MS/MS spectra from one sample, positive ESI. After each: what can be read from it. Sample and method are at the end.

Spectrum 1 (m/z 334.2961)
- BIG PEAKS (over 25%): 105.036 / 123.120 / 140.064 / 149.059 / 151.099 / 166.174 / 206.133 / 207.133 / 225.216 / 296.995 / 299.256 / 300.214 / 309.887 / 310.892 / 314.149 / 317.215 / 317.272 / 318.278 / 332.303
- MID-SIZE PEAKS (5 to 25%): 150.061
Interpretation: A weak lead: MG 15:0, C18H36O4, [M+NH4]+. Much of the strong signal is not assigned to this ion. Retention time: 7.1 min.

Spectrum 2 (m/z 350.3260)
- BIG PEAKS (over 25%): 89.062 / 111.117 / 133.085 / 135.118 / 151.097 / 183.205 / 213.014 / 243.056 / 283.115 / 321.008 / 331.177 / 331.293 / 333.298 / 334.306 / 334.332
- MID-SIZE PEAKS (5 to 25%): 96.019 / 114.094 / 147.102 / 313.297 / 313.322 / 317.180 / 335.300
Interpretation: Likely 2-[2-(2-tridecoxyethoxy)ethoxy]ethanol, CCCCCCCCCCCCCOCCOCCOCCO or a close isomer (C19H40O4, [M+NH4]+). Retention time: 7.3 min.

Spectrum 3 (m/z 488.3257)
- BIG PEAKS (over 25%): 391.343 [C22H47O5+ loss of H3NO3S] / 392.346
- MID-SIZE PEAKS (5 to 25%): 97.101 [C7H13+] / 127.145 / 133.083 / 191.105 [C12H15O2+] / 196.128 / 197.232 / 212.170 / 217.109 / 334.161 / 349.758 / 376.127 / 377.281 / 377.934 / 393.350 / 403.136 / 408.363 / 408.458 / 409.376 / 443.355 / 452.265
Interpretation: [M+NH4]+ of C22H46O8S; a weak lead is CCCCCCCCCCCCCCOCCOCCOCCOCCOS(=O)(=O)O or something close to it. Class: Organic sulfuric acids and derivatives. A better scan would help confirm this. Retention time: 7.2 min.
Ranked candidates for C22H46O8S [M+NH4]+: CCCCCCCCCCCCCCOCCOCCOCCOCCOS(=O)(=O)O: 0.58; not listed: 0.42

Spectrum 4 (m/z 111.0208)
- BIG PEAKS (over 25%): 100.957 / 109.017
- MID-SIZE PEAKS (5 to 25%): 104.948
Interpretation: Ion formula probably C2H8O3P+. A better scan would help confirm this. Much of the strong signal is not assigned to this ion. Retention time: 7.4 min.

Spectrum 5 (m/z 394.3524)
- BIG PEAKS (over 25%): 133.091 / 377.325 [C21H45O5+ loss of NH3] / 378.329
- MID-SIZE PEAKS (5 to 25%): 85.099 / 89.060 / 90.068 / 113.134 / 177.111 / 181.120 [C11H17O2+] / 194.201 / 195.125 / 196.003 / 209.029 / 212.185 / 261.193 / 289.276 / 325.289 / 333.309 / 361.189 / 367.206 / 376.290 / 377.378
Interpretation: C21H48NO5+; most likely C21H44O5 as [M+NH4]+. No structure assigned. Class: Organooxygen compounds. A better scan would help confirm this. Retention time: 7.3 min.
Ranked candidates for C21H44O5 [M+NH4]+: 2-[2-[2-(2-tridecoxyethoxy)ethoxy]ethoxy]ethanol, CCCCCCCCCCCCCOCCOCCOCCOCCO: 0.21; 2-[2-[2-[2-(11-methyldodecoxy)ethoxy]ethoxy]ethoxy]ethanol, CC(C)CCCCCCCCCCOCCOCCOCCOCCO: 0.09; CCCCCCCCCC(C)CCOCCOCCOCCOCCO (in silico): 0.03; not listed: 0.67

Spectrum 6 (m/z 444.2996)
- BIG PEAKS (over 25%): 151.097 [C6H15O4+] / 347.314 [C20H43O4+ loss of H3NO3S]
- MID-SIZE PEAKS (5 to 25%): 89.063 / 97.097 / 107.073 / 133.088 / 137.868 / 147.115 / 151.125 / 155.174 / 173.076 / 231.052 [C6H15O7S+] / 301.987 / 314.780 / 323.159 / 347.367 / 348.318 / 348.365 / 349.320 / 364.349 / 427.267 / 429.267
Interpretation: Likely 2-[2-(2-tetradecoxyethoxy)ethoxy]ethyl hydrogen sulfate, CCCCCCCCCCCCCCOCCOCCOCCOS(=O)(=O)O or a close isomer (C20H42O7S, [M+NH4]+). Retention time: 7.1 min.
Ranked candidates for C20H42O7S [M+NH4]+: 2-[2-(2-tetradecoxyethoxy)ethoxy]ethyl hydrogen sulfate, CCCCCCCCCCCCCCOCCOCCOCCOS(=O)(=O)O: 0.71; not listed: 0.29

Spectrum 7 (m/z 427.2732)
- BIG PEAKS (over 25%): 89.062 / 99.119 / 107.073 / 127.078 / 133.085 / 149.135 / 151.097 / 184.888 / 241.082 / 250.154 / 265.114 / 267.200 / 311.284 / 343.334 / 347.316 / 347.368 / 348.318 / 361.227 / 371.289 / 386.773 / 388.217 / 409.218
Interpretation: Ion formula probably C20H43O7S+. Another ion of the same compound would help confirm this. Much of the strong signal is not assigned to this ion. Retention time: 7.1 min.

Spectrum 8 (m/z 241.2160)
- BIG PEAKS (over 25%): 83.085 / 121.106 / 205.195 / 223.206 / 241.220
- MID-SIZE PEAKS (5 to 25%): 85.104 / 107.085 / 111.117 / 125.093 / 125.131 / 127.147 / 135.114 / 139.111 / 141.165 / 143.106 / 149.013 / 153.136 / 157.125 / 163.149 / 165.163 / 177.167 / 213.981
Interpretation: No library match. Formula: undetermined. Precursor loses H2O to 223.206, 2 H2O to 205.195. Low-mass fragments fit 141.165 C10H21+, 127.147 C9H19+, 125.131 C9H17+, 111.117 C8H15+, 83.085 C6H11+. Retention time: 7.1 min.

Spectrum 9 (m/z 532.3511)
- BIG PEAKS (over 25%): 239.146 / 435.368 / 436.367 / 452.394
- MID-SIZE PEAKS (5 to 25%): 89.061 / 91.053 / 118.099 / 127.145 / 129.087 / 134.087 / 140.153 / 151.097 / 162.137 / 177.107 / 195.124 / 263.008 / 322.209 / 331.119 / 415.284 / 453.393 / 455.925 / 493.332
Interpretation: Ion formula probably C24H54NO9S+. A better scan would help confirm this. Retention time: 7.2 min.

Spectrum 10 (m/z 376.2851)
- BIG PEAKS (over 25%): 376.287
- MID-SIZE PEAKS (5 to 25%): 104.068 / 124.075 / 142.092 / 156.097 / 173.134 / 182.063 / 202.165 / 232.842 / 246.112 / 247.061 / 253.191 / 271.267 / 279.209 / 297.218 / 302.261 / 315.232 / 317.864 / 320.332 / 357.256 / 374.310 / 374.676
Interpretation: Ion formula probably C23H38NO3+. Retention time: 7.0 min.

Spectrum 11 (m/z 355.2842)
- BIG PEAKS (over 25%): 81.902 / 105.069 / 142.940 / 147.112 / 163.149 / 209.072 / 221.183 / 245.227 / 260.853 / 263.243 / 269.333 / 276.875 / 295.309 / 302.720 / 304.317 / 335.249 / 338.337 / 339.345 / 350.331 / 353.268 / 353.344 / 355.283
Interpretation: Ion formula probably C21H39O4+. Much of the strong signal is not assigned to this ion. Retention time: 7.3 min.

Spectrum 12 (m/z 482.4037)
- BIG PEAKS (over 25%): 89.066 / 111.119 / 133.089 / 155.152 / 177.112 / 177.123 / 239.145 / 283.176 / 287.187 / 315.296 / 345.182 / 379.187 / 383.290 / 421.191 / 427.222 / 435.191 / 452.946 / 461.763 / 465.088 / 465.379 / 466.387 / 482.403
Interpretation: Composition C25H56NO7+; not identified further. A better scan would help confirm this. Much of the strong signal is not assigned to this ion. Retention time: 7.0 min.

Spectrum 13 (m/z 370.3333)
- BIG PEAKS (over 25%): 106.087 [C4H12NO2+] / 370.332 [precursor]
- MID-SIZE PEAKS (5 to 25%): 101.059 [C5H9O2+] / 105.070 [C8H9+] / 107.081 / 227.198 / 247.239 / 252.101 / 286.874 / 308.293 [C20H38NO+ loss of C2H6O2] / 308.736 / 309.272 / 310.286 / 314.794 / 331.213 / 350.271 / 352.317
- SMALL PEAKS (up to 5%): 286.127 / 308.981 / 351.768
Interpretation: Ion formula probably C22H44NO3+. Retention time: 7.0 min.

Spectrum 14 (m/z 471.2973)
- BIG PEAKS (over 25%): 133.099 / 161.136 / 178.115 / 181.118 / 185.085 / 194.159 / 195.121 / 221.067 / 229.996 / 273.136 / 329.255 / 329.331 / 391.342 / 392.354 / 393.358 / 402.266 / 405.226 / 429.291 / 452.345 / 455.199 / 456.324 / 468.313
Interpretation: Ion formula probably C22H47O8S+. A better scan would help confirm this. Much of the strong signal is not assigned to this ion. Retention time: 7.2 min.

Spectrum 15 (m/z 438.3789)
- BIG PEAKS (over 25%): 421.354 [C23H49O6+ loss of NH3]
- MID-SIZE PEAKS (5 to 25%): 83.085 [C6H11+] / 89.059 / 90.066 / 99.080 [C6H11O+] / 108.073 / 115.073 / 133.087 / 135.086 / 177.113 / 189.126 [C13H17O+] / 195.125 / 239.148 [C10H23O6+ loss of C13H29N] / 275.003 / 315.291 / 370.715 / 411.372 / 420.971 / 422.358 / 423.354 / 431.874 / 438.377 [precursor]
Interpretation: Ion formula probably C23H52NO6+. Another ion of the same compound would help confirm this. Retention time: 7.3 min.

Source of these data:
Source: Homo sapiens
Acquired on: maXis
Study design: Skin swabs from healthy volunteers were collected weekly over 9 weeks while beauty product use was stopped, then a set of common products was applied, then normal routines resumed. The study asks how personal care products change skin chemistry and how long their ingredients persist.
Method: C18 positive ESI, maXis Q-TOF
Clinical group: healthy
Time: week 9
Treatment: personal products resumed
Material: skin swab, Face
Data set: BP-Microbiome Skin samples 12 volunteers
